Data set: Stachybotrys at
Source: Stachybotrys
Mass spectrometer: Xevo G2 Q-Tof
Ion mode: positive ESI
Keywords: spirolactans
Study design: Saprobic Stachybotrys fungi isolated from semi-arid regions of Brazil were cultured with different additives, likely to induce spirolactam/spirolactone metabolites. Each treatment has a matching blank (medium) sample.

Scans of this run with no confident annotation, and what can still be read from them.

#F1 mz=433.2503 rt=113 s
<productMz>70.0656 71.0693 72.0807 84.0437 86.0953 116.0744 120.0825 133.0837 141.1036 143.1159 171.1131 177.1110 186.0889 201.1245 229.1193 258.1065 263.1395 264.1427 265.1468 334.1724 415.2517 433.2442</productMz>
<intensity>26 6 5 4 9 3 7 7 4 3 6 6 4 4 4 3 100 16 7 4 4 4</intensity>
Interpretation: Best ion formula, uncertain: C22H33N4O5+. Estimated probability 0.58.
Structure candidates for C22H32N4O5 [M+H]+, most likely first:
CC(N)C(=O)NC(C(=O)N1CCCC1C(=O)NC(Cc1ccccc1)C(=O)O)C(C)C, p=20%
something else, p=80%
Fragment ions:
m/z 433.2442 C22H33N4O5+ (precursor)
m/z 263.1395 C14H19N2O3+
m/z 171.1131 C8H15N2O2+
m/z 86.0953 C5H12N+
m/z 84.0437 C4H6NO+
m/z 72.0807 C4H10N+
m/z 70.0656 C4H8N+

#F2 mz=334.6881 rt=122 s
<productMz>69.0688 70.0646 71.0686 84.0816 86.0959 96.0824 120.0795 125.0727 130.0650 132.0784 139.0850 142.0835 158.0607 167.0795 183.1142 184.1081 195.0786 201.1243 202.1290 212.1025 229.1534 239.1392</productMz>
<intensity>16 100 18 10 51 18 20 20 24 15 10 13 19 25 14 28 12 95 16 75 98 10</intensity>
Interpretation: Small ions: 130.0650 C9H8N+, 86.0959 C5H12N+, 84.0816 C5H10N+, 70.0646 C4H8N+, 69.0688 C5H9+.

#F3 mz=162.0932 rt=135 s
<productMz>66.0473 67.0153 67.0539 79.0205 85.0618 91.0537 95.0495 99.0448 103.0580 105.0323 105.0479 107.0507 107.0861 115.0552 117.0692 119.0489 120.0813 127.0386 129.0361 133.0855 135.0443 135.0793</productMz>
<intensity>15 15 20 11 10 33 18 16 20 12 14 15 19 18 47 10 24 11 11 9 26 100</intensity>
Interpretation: Ion C10H12NO+, likely [M+H]+ of C10H11NO; structure open. Estimated probability 0.83.
Fragment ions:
m/z 135.0793 C9H11O+
m/z 120.0813 C8H10N+
m/z 119.0489 C8H7O+
m/z 117.0692 C9H9+
m/z 107.0861 C8H11+
m/z 105.0323 C7H5O+
m/z 95.0495 C6H7O+
m/z 91.0537 C7H7+
m/z 67.0539 C5H7+

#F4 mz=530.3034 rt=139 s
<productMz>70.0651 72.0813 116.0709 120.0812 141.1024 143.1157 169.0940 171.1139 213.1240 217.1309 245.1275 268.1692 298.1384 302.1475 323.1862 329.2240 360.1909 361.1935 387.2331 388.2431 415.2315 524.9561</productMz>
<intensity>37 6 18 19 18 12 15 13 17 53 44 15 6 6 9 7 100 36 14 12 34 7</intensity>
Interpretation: Best ion formula, uncertain: C27H40N5O6+. Estimated probability 0.58.
Structure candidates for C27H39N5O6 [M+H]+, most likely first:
CC(NC(=O)C(N)C(C)C)C(=O)N1CCCC1C(=O)NC(Cc1ccccc1)C(=O)N1CCCC1C(=O)O, p=6%
CNCCCCC(NC=O)C(=O)N1CCCC1C(=O)NC(Cc1ccccc1)C(=O)N1CCCC1C(=O)O (in silico), p=5%
CC(C)CC(N)C(=O)NCC(=O)N1CCCC1C(=O)NC(Cc1ccccc1)C(=O)N1CCCC1C(=O)O (in silico), p=3%
something else, p=86%
Fragment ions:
m/z 415.2315 C22H31N4O4+
m/z 388.2431 C18H34N3O6+
m/z 387.2331 C18H33N3O6+•
m/z 360.1909 C19H26N3O4+
m/z 302.1475 C16H20N3O3+
m/z 298.1384 C13H20N3O5+
m/z 268.1692 C18H22NO+
m/z 245.1275 C14H17N2O2+
m/z 213.1240 C10H17N2O3+
m/z 141.1024 C7H13N2O+
m/z 120.0812 C8H10N+
m/z 116.0709 C5H10NO2+
m/z 72.0813 C4H10N+
m/z 70.0651 C4H8N+

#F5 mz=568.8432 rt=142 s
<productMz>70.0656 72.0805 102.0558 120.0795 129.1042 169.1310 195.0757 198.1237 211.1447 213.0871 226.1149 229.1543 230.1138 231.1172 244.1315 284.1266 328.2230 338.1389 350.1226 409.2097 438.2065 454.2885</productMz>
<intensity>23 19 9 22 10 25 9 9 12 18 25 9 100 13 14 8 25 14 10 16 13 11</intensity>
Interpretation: Small ions: 102.0558 C4H8NO2+, 72.0805 C4H10N+, 70.0656 C4H8N+.

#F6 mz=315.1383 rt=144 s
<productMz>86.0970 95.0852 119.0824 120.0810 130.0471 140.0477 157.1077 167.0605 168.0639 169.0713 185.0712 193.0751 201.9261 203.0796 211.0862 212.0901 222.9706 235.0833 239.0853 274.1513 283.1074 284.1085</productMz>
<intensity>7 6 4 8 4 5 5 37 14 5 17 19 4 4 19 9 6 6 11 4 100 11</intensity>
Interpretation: Ion C17H19N2O4+, likely [M+H]+ of C17H18N2O4; structure open. This scan alone may not settle the call. Estimated probability 0.74.
Fragment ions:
m/z 283.1074 C16H15N2O3+
m/z 211.0862 C13H11N2O+
m/z 193.0751 C13H9N2+
m/z 185.0712 C11H9N2O+
m/z 167.0605 C11H7N2+
m/z 120.0810 C8H10N+
m/z 119.0824 C4H11N2O2+
m/z 95.0852 C7H11+
m/z 86.0970 C5H12N+

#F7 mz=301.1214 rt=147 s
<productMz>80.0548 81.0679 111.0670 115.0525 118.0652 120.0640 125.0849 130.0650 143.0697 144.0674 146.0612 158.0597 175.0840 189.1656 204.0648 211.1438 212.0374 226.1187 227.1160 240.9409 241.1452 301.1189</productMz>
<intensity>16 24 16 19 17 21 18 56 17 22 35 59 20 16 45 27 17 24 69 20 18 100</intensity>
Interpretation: Ion C16H17N2O4+, likely [M+H]+ of C16H16N2O4; structure open.

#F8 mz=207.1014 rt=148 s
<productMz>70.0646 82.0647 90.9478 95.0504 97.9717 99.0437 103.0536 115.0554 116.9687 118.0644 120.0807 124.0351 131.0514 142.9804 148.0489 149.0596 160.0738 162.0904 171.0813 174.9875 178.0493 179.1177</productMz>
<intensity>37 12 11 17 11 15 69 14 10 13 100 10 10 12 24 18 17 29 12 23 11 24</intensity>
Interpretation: Small ions: 103.0536 C8H7+, 82.0647 C5H8N+, 70.0646 C4H8N+.

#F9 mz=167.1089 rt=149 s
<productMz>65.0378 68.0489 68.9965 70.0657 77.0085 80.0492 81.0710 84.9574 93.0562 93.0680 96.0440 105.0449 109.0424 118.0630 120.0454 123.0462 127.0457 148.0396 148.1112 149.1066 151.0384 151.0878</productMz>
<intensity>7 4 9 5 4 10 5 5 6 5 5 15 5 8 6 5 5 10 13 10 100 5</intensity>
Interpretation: Unknown.

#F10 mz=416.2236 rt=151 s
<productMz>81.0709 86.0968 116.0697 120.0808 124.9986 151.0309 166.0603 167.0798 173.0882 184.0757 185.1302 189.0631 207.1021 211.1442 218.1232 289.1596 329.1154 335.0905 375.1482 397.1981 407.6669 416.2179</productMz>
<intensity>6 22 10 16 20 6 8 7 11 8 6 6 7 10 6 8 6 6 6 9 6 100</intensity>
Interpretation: Small ions: 120.0808 C8H10N+, 116.0697 C5H10NO2+, 86.0968 C5H12N+.

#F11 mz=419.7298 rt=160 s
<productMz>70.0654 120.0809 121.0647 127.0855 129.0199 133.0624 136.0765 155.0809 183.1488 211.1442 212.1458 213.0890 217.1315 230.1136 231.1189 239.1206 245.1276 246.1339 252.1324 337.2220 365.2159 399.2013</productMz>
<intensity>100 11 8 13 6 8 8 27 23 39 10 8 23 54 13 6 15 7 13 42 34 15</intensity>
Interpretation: Small ions: 120.0809 C8H10N+, 70.0654 C4H8N+.

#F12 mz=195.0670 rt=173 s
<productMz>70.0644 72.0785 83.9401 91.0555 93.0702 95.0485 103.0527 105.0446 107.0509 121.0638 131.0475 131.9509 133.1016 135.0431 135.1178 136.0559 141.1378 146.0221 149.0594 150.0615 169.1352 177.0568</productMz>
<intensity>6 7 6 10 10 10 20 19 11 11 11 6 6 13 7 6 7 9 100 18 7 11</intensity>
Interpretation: Ion C10H11O4+, likely [M+H]+ of C10H10O4; structure open. Estimated probability 0.74.
Fragment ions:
m/z 149.0594 C9H9O2+
m/z 135.0431 C8H7O2+
m/z 121.0638 C8H9O+
m/z 95.0485 C6H7O+
m/z 93.0702 C7H9+

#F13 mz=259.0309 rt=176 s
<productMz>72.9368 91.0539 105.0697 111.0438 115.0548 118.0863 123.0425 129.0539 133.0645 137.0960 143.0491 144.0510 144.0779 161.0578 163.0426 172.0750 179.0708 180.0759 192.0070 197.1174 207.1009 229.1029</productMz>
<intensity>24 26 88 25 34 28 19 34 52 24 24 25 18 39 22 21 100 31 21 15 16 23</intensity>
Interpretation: Losses from the precursor: SO3 to 179.0708.

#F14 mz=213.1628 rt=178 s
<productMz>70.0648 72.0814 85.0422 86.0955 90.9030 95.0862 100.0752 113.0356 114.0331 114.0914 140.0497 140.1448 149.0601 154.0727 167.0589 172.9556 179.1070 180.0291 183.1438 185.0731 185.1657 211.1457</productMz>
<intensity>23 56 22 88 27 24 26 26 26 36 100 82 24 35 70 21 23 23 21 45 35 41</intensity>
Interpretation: Best ion formula, uncertain: C11H21N2O2+.

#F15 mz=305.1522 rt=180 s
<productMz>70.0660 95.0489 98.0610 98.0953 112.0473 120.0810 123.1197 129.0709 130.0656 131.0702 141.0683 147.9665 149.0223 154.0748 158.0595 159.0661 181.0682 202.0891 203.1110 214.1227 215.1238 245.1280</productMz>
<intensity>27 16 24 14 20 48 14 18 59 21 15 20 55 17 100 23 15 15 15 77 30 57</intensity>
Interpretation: Best ion formula, uncertain: C16H21N2O4+. Estimated probability 0.60.
Fragment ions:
m/z 245.1280 C14H17N2O2+
m/z 214.1227 C14H16NO+
m/z 158.0595 C10H8NO+
m/z 149.0223 C8H5O3+
m/z 130.0656 C9H8N+
m/z 120.0810 C8H10N+
m/z 98.0953 C6H12N+
m/z 98.0610 C5H8NO+
m/z 95.0489 C6H7O+
m/z 70.0660 C4H8N+

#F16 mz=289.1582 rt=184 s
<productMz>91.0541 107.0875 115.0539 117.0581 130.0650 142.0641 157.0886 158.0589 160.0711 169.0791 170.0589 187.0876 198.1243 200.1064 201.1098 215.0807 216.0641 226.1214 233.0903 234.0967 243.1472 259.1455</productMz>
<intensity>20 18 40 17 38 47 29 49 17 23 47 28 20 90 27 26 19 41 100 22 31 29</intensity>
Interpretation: Ion C16H21N2O3+, likely [M+H]+ of C16H20N2O3; structure open. Estimated probability 0.84.
Fragment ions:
m/z 243.1472 C15H19N2O+
m/z 233.0903 C12H13N2O3+
m/z 226.1214 C15H16NO+
m/z 216.0641 C12H10NO3+
m/z 215.0807 C12H11N2O2+
m/z 200.1064 C13H14NO+
m/z 170.0589 C11H8NO+
m/z 158.0589 C10H8NO+
m/z 157.0886 C11H11N+•
m/z 142.0641 C10H8N+
m/z 130.0650 C9H8N+
m/z 117.0581 C8H7N+•
m/z 115.0539 C9H7+
m/z 91.0541 C7H7+

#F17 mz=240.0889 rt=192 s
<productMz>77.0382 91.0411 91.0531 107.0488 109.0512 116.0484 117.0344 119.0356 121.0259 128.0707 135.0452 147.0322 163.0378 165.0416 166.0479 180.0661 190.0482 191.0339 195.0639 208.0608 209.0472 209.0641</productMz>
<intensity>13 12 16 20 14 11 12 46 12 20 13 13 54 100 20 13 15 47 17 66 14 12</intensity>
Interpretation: Ion C11H14NO5+, likely [M+H]+ of C11H13NO5; structure open. Estimated probability 0.72.
Fragment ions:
m/z 208.0608 C10H10NO4+
m/z 195.0639 C10H11O4+
m/z 191.0339 C10H7O4+
m/z 190.0482 C10H8NO3+
m/z 180.0661 C9H10NO3+
m/z 165.0416 C8H7NO3+•
m/z 163.0378 C9H7O3+
m/z 147.0322 C8H5NO2+•
m/z 128.0707 C6H10NO2+
m/z 119.0356 C7H5NO+•
m/z 116.0484 C8H6N+
m/z 109.0512 C6H7NO+•
m/z 107.0488 C7H7O+
m/z 91.0531 C7H7+
m/z 91.0411 C6H5N+•
m/z 77.0382 C6H5+

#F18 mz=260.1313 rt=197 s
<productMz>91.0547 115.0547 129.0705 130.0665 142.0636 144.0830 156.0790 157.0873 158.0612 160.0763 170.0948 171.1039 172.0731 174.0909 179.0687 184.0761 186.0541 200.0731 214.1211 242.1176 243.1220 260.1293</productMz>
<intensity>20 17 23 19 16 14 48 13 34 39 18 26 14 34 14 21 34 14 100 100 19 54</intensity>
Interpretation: Ion C15H18NO3+, likely [M+H]+ of C15H17NO3; structure open. Estimated probability 0.83.
Fragment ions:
m/z 260.1293 C15H18NO3+ (precursor)
m/z 242.1176 C15H16NO2+
m/z 214.1211 C14H16NO+
m/z 186.0541 C11H8NO2+
m/z 184.0761 C12H10NO+
m/z 179.0687 C10H11O3+
m/z 174.0909 C11H12NO+
m/z 171.1039 C12H13N+•
m/z 160.0763 C10H10NO+
m/z 157.0873 C11H11N+•
m/z 129.0705 C10H9+
m/z 115.0547 C9H7+
m/z 91.0547 C7H7+

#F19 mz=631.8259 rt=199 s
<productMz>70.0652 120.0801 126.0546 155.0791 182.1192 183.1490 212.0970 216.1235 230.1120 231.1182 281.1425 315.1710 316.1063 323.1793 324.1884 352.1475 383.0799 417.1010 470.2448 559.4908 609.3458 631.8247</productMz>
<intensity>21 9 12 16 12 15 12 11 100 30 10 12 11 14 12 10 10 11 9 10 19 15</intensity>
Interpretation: Small ions: 120.0801 C8H10N+, 70.0652 C4H8N+.

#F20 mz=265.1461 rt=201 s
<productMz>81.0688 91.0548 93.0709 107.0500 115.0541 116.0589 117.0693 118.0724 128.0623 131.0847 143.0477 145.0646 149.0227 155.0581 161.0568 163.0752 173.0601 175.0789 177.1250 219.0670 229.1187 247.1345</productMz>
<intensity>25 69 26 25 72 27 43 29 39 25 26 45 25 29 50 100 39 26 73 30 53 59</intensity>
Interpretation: Ion C15H21O4+, likely [M+H]+ of C15H20O4; structure open. Some main peaks are unassigned, so the spectrum may be mixed.

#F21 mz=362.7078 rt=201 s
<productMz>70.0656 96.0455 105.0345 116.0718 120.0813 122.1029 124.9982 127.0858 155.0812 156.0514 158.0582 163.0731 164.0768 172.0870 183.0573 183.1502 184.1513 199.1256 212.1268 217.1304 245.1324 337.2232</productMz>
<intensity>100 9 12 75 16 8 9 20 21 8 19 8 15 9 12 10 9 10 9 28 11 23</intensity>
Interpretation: Small ions: 120.0813 C8H10N+, 70.0656 C4H8N+.

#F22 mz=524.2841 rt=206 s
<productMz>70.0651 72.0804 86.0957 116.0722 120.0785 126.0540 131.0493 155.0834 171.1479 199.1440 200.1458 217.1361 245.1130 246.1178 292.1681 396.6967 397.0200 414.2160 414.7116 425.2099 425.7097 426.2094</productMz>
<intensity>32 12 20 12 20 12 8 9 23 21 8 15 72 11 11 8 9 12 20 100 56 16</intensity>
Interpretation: Small ions: 86.0957 C5H12N+, 72.0804 C4H10N+, 70.0651 C4H8N+.
